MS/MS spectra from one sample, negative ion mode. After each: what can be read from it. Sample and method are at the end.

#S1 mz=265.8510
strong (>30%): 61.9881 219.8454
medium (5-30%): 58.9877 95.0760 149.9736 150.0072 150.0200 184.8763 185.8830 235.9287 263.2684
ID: Reads as inorganic or metal-containing ion. (p = 0.80). RT 13.7 min. Collision energy 35.

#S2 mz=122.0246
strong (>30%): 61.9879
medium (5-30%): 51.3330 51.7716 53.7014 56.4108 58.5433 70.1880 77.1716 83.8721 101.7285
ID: Best ion formula, uncertain: C6H4NO2-. A better scan would help confirm this. Some main peaks are unassigned, so the spectrum may be mixed. RT 13.7 min. Collision energy 35.

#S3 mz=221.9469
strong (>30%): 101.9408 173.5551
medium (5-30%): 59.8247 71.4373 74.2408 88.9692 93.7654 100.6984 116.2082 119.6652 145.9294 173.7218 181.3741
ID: Reads as inorganic or metal-containing ion. (p = 0.80). RT 13.7 min. Collision energy 35.

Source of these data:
Sample origin: Vibrio cholerae
MS platform: Thermo Fusion Orbitrap
This injection: method: rp neg; material: bacterial cells; strain: N16961 background
Data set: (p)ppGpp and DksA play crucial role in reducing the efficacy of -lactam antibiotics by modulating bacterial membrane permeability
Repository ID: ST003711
